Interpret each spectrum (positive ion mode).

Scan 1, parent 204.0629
m=86.0591;h=9 "C4H8NO+"
m=98.0977;h=19
m=116.0735;h=12
m=128.0684;h=8
m=130.0653;h=100 "C9H8N+ (loss of H3NaO3)"
m=131.0674;h=12
m=133.1082;h=7
m=134.0869;h=7
m=145.0771;h=9
m=146.0958;h=14
m=147.0628;h=8
m=148.0639;h=7
m=157.0773;h=21
m=187.0299;h=8
Assignment: Ion C9H11NNaO3+, likely [M+Na]+ of C9H11NO3; structure open. This ion alone may not settle the call. Elutes at 22 s.

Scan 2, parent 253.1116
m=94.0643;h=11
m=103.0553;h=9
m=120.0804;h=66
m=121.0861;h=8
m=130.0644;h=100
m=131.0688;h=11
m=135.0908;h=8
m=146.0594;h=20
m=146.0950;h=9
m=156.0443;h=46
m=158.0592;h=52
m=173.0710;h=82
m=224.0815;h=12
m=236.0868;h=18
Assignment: Ranked ion formulas (unconfirmed): C11H17N4OS+ (57% of fragment height). Top candidate: [M+H]+ of C11H16N4OS. Under C11H17N4OS+: assigned ions: 173.0710 C10H9N2O+, 158.0592 C10H8NO+, 146.0594 C9H8NO+, 135.0908 C8H11N2+, 130.0644 C9H8N+, 120.0804 C8H10N+, 94.0643 C6H8N+. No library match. Elutes at 41 s.

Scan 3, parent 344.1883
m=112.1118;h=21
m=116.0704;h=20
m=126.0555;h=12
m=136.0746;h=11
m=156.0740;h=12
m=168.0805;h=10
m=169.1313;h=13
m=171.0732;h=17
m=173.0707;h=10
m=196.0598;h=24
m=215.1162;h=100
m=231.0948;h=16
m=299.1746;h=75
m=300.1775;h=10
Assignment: Small ions: 126.0555 C6H8NO2+, 116.0704 C5H10NO2+, 112.1118 C7H14N+. No formula scored well. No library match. Elutes at 44 s.

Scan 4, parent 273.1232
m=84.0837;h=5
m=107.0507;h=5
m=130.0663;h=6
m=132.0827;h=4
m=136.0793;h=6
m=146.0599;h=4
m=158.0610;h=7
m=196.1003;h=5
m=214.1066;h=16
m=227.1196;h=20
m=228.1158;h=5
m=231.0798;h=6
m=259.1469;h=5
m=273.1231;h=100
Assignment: Ion formula probably C15H17N2O3+. Possibly formed in the source. Elutes at 54 s.

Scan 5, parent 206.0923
m=82.0679;h=10
m=91.0532;h=14 "C7H7+"
m=104.0499;h=100 "C7H6N+"
m=105.0634;h=8
m=106.0442;h=8
m=116.0694;h=11
m=117.0021;h=8
m=122.0569;h=8
m=136.0749;h=45 "C8H10NO+ (loss of C2H2N2O)"
m=137.0767;h=17
m=139.1251;h=8
m=160.0551;h=9
m=184.0712;h=8
m=191.0276;h=10
Assignment: Ion C10H12N3O2+, likely [M+H]+ of C10H11N3O2; structure open. Elutes at 70 s.

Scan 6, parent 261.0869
m=120.0809;h=25 "C8H10N+"
m=130.0651;h=100 "C9H8N+"
m=131.0644;h=13
m=132.0447;h=54 "C8H6NO+"
m=133.0479;h=15
m=146.0624;h=13
m=157.0763;h=20 "C10H9N2+"
m=158.0588;h=62 "C10H8NO+"
m=159.0606;h=11
m=173.0726;h=24
m=174.0531;h=12
m=175.0839;h=13
m=187.0807;h=12
m=190.1449;h=12
Assignment: Ion formula probably C13H13N2O4+. Elutes at 80 s.

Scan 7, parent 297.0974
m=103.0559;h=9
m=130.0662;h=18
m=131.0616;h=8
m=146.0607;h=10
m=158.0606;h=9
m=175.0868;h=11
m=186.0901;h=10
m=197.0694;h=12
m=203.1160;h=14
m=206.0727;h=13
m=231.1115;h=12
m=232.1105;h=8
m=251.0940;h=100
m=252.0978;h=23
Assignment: No formula scored well. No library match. Elutes at 98 s.

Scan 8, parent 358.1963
m=98.0970;h=100 "C6H12N+"
m=108.0537;h=16
m=110.0709;h=24 "C5H8N3+"
m=115.0888;h=16
m=136.0752;h=16 "C8H10NO+"
m=138.0962;h=13
m=152.1069;h=12 "C9H14NO+"
m=158.0983;h=11
m=169.0987;h=18
m=183.0951;h=12
m=197.1637;h=46 "C11H21N2O+"
m=199.1078;h=16 "C9H15N2O3+"
m=259.1339;h=17
m=294.1792;h=18 "C15H24N3O3+ (loss of CH2O2 + H2O)"
Assignment: Ion formula probably C16H28N3O6+. The call may need more than this one scan. Elutes at 143 s.

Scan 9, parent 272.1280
m=103.0580;h=15
m=104.1052;h=5
m=107.0510;h=68
m=108.0540;h=11
m=120.0809;h=100 "C8H10N+"
m=121.0850;h=7
m=134.0135;h=5
m=144.0772;h=6
m=157.0776;h=7
m=166.0898;h=5
m=195.0972;h=6
m=210.1448;h=6
m=240.1362;h=5
m=270.1526;h=5
Assignment: Ion C16H18NO3+, likely [M+H]+ of C16H17NO3; structure open. Elutes at 145 s.

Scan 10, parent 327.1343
m=107.0491;h=76 "C7H7O+"
m=112.1146;h=23
m=120.0815;h=19 "C8H10N+"
m=130.0648;h=84 "C9H8N+"
m=132.0450;h=32 "C8H6NO+"
m=136.0752;h=100 "C8H10NO+"
m=157.0788;h=24
m=158.0586;h=76
m=169.1333;h=27
m=170.1357;h=19
m=175.0867;h=100 "C10H11N2O+"
m=176.0901;h=19
m=221.0915;h=24 "C11H13N2O3+"
m=311.1931;h=18
Assignment: Ion formula probably C18H19N2O4+. Elutes at 154 s.
Chance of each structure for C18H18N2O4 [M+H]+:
- O=C1NC(Cc2ccc(O)cc2)C(=O)NC1Cc1ccc(O)cc1: 0.47
- O=C(Cc1ccccc1O)NCCC1(O)C(=O)Nc2ccccc21: 0.03
- not listed: 0.50

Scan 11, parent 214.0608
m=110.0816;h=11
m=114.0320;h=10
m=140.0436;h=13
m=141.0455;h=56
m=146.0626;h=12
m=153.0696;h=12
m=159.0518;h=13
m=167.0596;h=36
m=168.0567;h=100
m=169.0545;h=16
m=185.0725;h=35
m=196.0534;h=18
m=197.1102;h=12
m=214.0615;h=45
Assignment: No formula scored well. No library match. Elutes at 157 s.

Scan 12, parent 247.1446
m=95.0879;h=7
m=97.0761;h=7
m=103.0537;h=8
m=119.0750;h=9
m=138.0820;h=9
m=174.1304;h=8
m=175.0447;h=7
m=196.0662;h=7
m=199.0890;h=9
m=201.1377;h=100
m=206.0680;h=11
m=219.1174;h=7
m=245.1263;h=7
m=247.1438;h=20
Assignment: Small ions: 103.0537 C8H7+, 97.0761 C5H9N2+. Ranked ion formulas (unconfirmed): C14H19N2O2+ (25% of fragment height). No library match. Elutes at 160 s.

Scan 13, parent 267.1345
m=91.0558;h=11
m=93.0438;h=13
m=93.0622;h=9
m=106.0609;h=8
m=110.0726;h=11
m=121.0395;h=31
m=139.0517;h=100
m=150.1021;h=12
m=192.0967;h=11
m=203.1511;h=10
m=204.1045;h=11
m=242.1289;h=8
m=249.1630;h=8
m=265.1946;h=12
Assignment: Small ions: 93.0438 C5H5N2+. No formula scored well. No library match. Elutes at 168 s.

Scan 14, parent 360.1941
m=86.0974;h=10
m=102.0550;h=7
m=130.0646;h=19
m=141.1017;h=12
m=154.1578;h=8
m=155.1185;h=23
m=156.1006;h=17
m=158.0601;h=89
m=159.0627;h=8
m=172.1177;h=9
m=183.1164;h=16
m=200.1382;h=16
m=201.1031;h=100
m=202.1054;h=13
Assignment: Small ions: 130.0646 C9H8N+, 102.0550 C4H8NO2+. No formula scored well. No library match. Elutes at 173 s.

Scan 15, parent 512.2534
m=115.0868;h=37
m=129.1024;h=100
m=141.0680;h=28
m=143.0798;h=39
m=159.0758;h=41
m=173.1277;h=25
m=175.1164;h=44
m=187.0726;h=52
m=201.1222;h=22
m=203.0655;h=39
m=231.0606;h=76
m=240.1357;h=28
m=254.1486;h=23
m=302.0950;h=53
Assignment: Small ions: 159.0758 C6H11N2O3+, 129.1024 C6H13N2O+, 115.0868 C5H11N2O+. No formula scored well. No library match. Elutes at 182 s.

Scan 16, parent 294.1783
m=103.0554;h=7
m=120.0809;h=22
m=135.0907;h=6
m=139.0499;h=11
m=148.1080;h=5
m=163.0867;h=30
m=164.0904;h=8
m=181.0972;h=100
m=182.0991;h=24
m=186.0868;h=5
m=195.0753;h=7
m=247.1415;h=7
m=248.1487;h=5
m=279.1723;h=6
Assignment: Small ions: 148.1080 C5H14N3O2+. No formula scored well. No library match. Elutes at 183 s.

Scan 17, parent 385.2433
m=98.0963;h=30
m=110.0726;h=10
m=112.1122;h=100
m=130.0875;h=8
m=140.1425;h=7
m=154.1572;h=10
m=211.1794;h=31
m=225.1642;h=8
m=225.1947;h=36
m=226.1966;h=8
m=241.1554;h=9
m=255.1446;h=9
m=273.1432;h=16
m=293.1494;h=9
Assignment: Small ions: 140.1425 C9H18N+, 112.1122 C7H14N+, 98.0963 C6H12N+. No formula scored well. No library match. Elutes at 184 s.

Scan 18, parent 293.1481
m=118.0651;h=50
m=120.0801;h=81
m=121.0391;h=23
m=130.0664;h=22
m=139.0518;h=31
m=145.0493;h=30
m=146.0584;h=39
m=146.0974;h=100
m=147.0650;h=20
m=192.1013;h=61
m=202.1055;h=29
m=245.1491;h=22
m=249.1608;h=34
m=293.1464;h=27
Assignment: Small ions: 120.0801 C8H10N+, 118.0651 C8H8N+. No formula scored well. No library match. Elutes at 188 s.

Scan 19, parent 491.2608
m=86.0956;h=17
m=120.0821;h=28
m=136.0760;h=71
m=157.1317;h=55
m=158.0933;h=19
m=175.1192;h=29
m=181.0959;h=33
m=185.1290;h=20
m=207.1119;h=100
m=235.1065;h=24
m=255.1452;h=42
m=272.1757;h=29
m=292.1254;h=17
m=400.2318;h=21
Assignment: Small ions: 136.0760 C8H10NO+, 86.0956 C5H12N+. No formula scored well. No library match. Elutes at 192 s.

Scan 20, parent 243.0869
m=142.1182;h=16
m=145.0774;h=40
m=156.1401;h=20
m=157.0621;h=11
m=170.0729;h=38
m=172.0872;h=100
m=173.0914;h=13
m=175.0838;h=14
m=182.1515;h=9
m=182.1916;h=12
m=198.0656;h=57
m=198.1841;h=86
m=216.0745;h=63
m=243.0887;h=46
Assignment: [M+H]+ of C12H10N4O2; best candidate, uncertain: lumichrome, Cc1cc2nc3[nH]c(=O)[nH]c(=O)c3nc2cc1C. Elutes at 210 s.

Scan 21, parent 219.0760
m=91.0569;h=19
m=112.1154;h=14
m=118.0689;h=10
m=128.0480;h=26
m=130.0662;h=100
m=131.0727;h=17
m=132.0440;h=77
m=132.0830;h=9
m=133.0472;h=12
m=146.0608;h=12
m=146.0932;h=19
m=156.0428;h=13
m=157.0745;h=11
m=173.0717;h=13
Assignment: Ion formula probably C11H11N2O3+. Possibly formed in the source. Elutes at 213 s.

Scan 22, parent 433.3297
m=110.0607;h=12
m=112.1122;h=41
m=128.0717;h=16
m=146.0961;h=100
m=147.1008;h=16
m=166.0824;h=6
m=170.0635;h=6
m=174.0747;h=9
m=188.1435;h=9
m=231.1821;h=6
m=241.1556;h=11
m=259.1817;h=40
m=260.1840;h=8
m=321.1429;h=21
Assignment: Ion formula probably C27H45O4+. The call may need more than this one scan. Some main peaks are unassigned, so the spectrum may be mixed. Elutes at 215 s.

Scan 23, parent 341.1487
m=83.0511;h=10
m=112.1119;h=12 "C7H14N+"
m=120.0806;h=100 "C8H10N+"
m=121.0885;h=12 "C8H11N+•"
m=130.0691;h=9
m=136.0750;h=9 "C8H10NO+"
m=166.0881;h=11
m=193.1069;h=11
m=203.1095;h=7
m=223.1551;h=7
m=231.1092;h=8
m=249.1709;h=8
m=339.2287;h=9
m=341.1489;h=20 "C19H21N2O4+ (precursor)"
Assignment: Ion C19H21N2O4+, likely [M+H]+ of C19H20N2O4; structure open. Class: Carboxylic acids and derivatives. Elutes at 223 s.
Chance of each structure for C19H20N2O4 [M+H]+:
- O=C(Cc1ccccc1)NCC(=O)NC(Cc1ccccc1)C(=O)O: 0.15
- not listed: 0.85

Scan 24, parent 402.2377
m=130.0665;h=10
m=140.1454;h=6
m=154.1580;h=8 "C10H20N+"
m=157.0956;h=5
m=158.0595;h=70 "C10H8NO+"
m=159.0623;h=6
m=169.0762;h=6 "C11H9N2+"
m=175.0843;h=8
m=186.0580;h=5
m=197.0729;h=9
m=200.1646;h=9 "C11H22NO2+"
m=243.1491;h=100 "C15H19N2O+"
m=244.1519;h=15
m=402.2375;h=19 "C22H32N3O4+ (precursor)"
Assignment: Ion formula probably C22H32N3O4+. Elutes at 223 s.

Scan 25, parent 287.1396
m=120.0816;h=7
m=130.0652;h=100 "C9H8N+"
m=131.0683;h=9
m=143.0621;h=8
m=158.0594;h=92 "C10H8NO+"
m=170.0987;h=7
m=174.0751;h=9
m=199.0861;h=8 "C12H11N2O+ (loss of C4H8O2)"
m=211.0767;h=8
m=215.1125;h=12
m=231.1091;h=8
m=248.1041;h=8
m=265.1060;h=7
m=285.1886;h=14
Assignment: Ion C16H19N2O3+, likely [M+H]+ of C16H18N2O3; structure open. Elutes at 228 s.

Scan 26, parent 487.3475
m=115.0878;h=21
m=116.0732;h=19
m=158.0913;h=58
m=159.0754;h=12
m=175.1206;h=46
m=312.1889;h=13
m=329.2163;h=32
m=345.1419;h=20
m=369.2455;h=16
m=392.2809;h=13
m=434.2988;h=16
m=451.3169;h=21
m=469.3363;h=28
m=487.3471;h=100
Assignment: Neutral losses: H2O to 469.3363. Small ions: 159.0754 C6H11N2O3+. Ranked ion formulas (unconfirmed): C24H47N4O6+ (41% of fragment height). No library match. Elutes at 234 s.

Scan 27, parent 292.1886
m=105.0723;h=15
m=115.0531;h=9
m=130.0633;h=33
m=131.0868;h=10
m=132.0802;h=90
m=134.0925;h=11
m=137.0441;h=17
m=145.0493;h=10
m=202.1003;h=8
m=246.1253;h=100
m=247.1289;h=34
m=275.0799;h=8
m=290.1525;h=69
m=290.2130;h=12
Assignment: Small ions: 132.0802 C9H10N+. No formula scored well. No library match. Elutes at 242 s.

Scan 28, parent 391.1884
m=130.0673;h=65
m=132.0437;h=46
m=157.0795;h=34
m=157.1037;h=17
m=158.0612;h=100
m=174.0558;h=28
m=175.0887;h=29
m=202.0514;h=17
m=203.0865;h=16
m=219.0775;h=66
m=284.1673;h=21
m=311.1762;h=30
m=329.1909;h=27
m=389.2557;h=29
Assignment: No formula scored well. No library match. Elutes at 250 s.

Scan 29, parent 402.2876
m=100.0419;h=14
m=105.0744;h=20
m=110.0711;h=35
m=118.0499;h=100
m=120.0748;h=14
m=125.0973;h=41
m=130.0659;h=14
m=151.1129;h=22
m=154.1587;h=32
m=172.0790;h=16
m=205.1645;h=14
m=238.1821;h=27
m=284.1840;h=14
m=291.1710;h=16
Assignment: Small ions: 154.1587 C10H20N+, 118.0499 C4H8NO3+, 110.0711 C5H8N3+. No formula scored well. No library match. Elutes at 251 s.

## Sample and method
Species: Mus musculus
Acquired on: impact
Study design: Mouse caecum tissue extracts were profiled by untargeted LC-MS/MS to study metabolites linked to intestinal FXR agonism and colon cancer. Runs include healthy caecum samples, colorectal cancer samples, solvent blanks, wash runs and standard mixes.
Sample metadata: extract: methanol-water (1:1); method: C18 RP-UHPLC, Bruker Maxis Impact, positive ESI; material: caecum tissue; health: healthy
Project: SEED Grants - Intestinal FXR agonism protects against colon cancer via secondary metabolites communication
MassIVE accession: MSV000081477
